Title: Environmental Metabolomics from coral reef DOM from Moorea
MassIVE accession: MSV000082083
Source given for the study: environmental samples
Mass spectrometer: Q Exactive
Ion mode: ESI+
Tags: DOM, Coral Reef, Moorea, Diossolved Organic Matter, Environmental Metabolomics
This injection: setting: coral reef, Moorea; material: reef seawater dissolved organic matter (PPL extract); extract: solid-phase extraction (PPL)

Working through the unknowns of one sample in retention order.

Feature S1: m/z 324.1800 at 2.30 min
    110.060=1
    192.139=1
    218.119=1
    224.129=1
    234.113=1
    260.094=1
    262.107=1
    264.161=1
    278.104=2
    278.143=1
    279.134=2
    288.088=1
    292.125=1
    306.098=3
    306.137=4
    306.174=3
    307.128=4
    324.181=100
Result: Ion formula probably C17H26NO5+. Another ion of the same compound would help confirm this.

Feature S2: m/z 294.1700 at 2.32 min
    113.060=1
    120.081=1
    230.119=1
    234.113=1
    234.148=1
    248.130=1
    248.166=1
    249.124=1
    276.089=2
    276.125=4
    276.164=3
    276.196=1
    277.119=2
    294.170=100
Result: Composition C16H24NO4+; not identified further. This scan alone may not settle the call.

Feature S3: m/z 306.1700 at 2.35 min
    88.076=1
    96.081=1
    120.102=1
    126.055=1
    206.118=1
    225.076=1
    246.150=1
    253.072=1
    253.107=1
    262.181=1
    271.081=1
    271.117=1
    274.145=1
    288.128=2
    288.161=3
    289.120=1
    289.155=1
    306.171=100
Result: Composition C17H24NO4+; not identified further. This scan alone may not settle the call.

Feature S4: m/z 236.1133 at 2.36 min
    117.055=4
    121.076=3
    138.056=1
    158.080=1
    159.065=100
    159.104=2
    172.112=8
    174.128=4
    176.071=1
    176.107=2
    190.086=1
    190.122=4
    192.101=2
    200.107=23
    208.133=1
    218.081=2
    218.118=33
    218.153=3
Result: [M+NH4]+ of C9H14O6, probably triacetin, CC(=O)OCC(COC(C)=O)OC(C)=O. Estimated probability 0.80.
Possible structures for C9H14O6 [M+NH4]+ (probability): 80% triacetin, CC(=O)OCC(COC(C)=O)OC(C)=O; 4% 1,1-diacetyloxypropan-2-yl acetate, CC(=O)OC(C)C(OC(C)=O)OC(C)=O; 16% something else

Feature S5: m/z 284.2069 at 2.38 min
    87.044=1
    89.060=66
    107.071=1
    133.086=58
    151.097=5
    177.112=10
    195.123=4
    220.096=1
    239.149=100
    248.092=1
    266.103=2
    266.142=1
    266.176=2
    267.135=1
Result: Fragments: 239.149 C10H23O6+, 151.097 C6H15O4+, 133.086 C6H13O3+, 89.060 C4H9O2+. Tentatively 3,6,9,12,15-Pentaoxaheptadecan-1-ol, CCOCCOCCOCCOCCOCCO (C12H26O6, [M+NH4]+). Class: Organooxygen compounds. Estimated probability 0.55.
Possible structures for C12H26O6 [M+NH4]+ (probability): 55% 3,6,9,12,15-Pentaoxaheptadecan-1-ol, CCOCCOCCOCCOCCOCCO; 45% something else

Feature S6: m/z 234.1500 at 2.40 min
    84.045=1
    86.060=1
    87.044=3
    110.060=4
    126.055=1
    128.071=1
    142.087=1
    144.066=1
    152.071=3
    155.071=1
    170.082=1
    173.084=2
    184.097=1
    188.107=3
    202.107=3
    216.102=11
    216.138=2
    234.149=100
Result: Assigned ions: 216.138 C14H18NO+, 188.107 C12H14NO+, 152.071 C8H10NO2+, 142.087 C7H12NO2+, 110.060 C6H8NO+, 87.044 C4H7O2+. Ion formula probably C14H20NO2+. Estimated probability 0.55.

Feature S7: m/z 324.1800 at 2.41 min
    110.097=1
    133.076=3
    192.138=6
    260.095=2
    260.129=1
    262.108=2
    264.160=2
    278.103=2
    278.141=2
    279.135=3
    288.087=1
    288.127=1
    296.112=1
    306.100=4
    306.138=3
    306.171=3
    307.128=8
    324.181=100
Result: Ion formula probably C17H26NO5+. Another ion of the same compound would help confirm this.

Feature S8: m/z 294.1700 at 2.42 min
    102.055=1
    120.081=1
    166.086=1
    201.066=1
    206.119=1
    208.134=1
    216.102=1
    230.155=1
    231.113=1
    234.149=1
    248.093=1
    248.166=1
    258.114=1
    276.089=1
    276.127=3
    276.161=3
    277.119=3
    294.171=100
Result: Main product ions: 276.161 C16H22NO3+, 248.166 C15H22NO2+, 120.081 C8H10N+. Ion formula probably C16H24NO4+. Estimated probability 0.69.
Possible structures for C16H23NO4 [M+H]+ (probability): 7% Sieboldine A, CC1CC(=O)C23CCCN(O)C4CCC2(O4)C(=O)CC3C1; 5% EATUO, CC(C)C1C2OC(=O)C1C1CCC3(O)C(=O)N(C)C2C13C; 88% something else

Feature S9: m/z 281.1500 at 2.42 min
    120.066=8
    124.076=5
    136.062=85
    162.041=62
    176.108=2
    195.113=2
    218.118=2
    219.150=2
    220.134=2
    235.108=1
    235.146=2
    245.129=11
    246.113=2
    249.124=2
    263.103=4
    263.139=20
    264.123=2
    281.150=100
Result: Assigned ions: 263.139 C14H19N2O3+, 245.129 C14H17N2O2+, 120.066 C4H10NO3+. Ion formula probably C14H21N2O4+.

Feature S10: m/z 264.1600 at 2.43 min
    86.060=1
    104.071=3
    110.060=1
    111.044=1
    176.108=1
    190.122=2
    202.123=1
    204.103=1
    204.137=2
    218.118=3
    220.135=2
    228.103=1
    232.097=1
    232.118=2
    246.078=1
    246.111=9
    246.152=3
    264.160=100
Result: Main product ions: 220.135 C13H18NO2+, 218.118 C13H16NO2+, 190.122 C12H16NO+, 104.071 C4H10NO2+. Composition C15H22NO3+; not identified further.

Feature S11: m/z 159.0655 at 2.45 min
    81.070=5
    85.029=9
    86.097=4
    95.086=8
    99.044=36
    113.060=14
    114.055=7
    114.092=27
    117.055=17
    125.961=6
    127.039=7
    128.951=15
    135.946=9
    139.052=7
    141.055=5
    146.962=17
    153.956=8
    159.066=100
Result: Mass differences fit CH4O to 127.039, C2H2O to 117.055, CH2O2 to 113.060, C2H4O2 to 99.044. Low-mass fragments fit 141.055 C7H9O3+, 127.039 C6H7O3+, 117.055 C5H9O3+, 114.055 C5H8NO2+, 113.060 C6H9O2+, 99.044 C5H7O2+, 85.029 C4H5O2+, 81.070 C6H9+.

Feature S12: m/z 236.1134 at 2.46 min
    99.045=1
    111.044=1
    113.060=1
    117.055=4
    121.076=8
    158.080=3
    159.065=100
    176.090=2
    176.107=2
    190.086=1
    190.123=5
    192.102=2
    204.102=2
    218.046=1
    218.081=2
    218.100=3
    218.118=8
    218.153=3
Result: [M+NH4]+ of C9H14O6, probably triacetin, CC(=O)OCC(COC(C)=O)OC(C)=O. Estimated probability 0.81.
Possible structures for C9H14O6 [M+NH4]+ (probability): 81% triacetin, CC(=O)OCC(COC(C)=O)OC(C)=O; 4% 1,1-diacetyloxypropan-2-yl acetate, CC(=O)OC(C)C(OC(C)=O)OC(C)=O; 15% something else

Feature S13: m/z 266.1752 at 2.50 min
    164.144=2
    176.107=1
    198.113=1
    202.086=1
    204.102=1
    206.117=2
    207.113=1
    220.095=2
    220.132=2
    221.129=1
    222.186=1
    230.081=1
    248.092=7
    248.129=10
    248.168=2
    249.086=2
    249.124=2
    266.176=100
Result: Composition C15H24NO3+; not identified further.

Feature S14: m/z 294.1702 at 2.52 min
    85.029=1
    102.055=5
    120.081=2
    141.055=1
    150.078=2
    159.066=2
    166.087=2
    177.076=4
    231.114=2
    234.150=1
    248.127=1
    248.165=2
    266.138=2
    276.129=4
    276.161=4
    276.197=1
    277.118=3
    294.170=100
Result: Composition C16H24NO4+; not identified further. This scan alone may not settle the call. Estimated probability 0.92.

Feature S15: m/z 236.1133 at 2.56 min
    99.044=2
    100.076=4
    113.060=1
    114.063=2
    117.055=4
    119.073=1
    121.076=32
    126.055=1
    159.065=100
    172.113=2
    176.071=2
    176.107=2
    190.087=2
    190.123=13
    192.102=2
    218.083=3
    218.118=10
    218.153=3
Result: [M+NH4]+ of C9H14O6, probably triacetin, CC(=O)OCC(COC(C)=O)OC(C)=O. Estimated probability 0.79.
Possible structures for C9H14O6 [M+NH4]+ (probability): 79% triacetin, CC(=O)OCC(COC(C)=O)OC(C)=O; 4% 1,1-diacetyloxypropan-2-yl acetate, CC(=O)OC(C)C(OC(C)=O)OC(C)=O; 17% something else

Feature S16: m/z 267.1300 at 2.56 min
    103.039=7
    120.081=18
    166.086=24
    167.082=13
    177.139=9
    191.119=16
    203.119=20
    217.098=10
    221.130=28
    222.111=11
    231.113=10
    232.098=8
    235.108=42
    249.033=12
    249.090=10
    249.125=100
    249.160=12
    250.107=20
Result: Low-mass fragments fit 103.039 C4H7O3+.

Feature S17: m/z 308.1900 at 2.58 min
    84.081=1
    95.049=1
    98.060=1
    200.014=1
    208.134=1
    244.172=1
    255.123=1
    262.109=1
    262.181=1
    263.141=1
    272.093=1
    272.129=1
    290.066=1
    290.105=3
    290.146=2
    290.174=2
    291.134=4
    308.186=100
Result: Low-mass fragments fit 98.060 C5H8NO+, 95.049 C6H7O+, 84.081 C5H10N+.

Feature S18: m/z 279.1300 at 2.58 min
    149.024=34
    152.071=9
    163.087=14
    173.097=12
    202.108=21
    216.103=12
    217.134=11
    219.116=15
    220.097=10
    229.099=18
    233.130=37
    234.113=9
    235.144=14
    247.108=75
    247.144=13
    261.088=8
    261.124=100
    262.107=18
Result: Low-mass fragments fit 152.071 C8H10NO2+.

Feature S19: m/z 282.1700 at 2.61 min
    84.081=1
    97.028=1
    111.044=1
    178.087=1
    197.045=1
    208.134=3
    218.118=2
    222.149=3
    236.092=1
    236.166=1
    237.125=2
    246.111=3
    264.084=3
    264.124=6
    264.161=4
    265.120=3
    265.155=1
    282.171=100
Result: Composition C15H24NO4+; not identified further. This scan alone may not settle the call. Estimated probability 0.93.

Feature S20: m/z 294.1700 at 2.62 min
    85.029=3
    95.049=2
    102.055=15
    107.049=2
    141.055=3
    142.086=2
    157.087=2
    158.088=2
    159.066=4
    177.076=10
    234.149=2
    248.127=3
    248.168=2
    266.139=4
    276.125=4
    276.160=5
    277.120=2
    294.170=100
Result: Composition C16H24NO4+; not identified further. This scan alone may not settle the call. Estimated probability 0.97.

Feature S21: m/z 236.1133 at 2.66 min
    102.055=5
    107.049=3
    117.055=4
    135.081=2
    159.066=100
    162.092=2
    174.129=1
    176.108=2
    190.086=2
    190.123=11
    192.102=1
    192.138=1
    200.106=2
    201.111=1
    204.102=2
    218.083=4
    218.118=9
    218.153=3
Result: Main product ions: 159.066 C7H11O4+, 117.055 C5H9O3+. [M+NH4]+ of C9H14O6, probably triacetin, CC(=O)OCC(COC(C)=O)OC(C)=O. Estimated probability 0.81.
Possible structures for C9H14O6 [M+NH4]+ (probability): 81% triacetin, CC(=O)OCC(COC(C)=O)OC(C)=O; 4% 1,1-diacetyloxypropan-2-yl acetate, CC(=O)OC(C)C(OC(C)=O)OC(C)=O; 15% something else

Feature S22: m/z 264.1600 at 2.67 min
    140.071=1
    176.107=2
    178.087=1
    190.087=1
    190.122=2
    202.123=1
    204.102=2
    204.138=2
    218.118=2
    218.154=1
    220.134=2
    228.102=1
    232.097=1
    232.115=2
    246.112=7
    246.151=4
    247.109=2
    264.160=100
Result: Main product ions: 218.118 C13H16NO2+, 190.122 C12H16NO+, 176.107 C11H14NO+. Ion formula probably C15H22NO3+. Estimated probability 0.89.

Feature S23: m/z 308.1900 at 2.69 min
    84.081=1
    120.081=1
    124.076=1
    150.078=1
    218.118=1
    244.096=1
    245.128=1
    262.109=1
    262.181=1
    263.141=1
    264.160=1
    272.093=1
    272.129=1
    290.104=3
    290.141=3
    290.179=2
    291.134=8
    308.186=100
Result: Mass differences fit H2O to 290.179. Low-mass fragments fit 120.081 C8H10N+, 84.081 C5H10N+.

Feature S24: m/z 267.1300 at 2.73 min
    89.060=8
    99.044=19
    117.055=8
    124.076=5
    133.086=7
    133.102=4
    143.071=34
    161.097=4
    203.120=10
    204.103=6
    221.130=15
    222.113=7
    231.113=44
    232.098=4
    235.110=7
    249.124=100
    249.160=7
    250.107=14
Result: Low-mass fragments fit 143.071 C7H11O3+, 133.086 C6H13O3+, 117.055 C5H9O3+, 99.044 C5H7O2+, 89.060 C4H9O2+.

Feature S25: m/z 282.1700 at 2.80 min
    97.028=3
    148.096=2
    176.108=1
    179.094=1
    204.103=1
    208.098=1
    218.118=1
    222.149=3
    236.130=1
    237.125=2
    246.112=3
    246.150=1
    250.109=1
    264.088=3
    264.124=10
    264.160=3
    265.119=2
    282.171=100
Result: Main product ions: 264.160 C15H22NO3+, 222.149 C13H20NO2+, 218.118 C13H16NO2+, 208.098 C11H14NO3+, 204.103 C12H14NO2+, 97.028 C5H5O2+. C15H24NO4+; most likely C15H23NO4 as [M+H]+. No structure assigned.
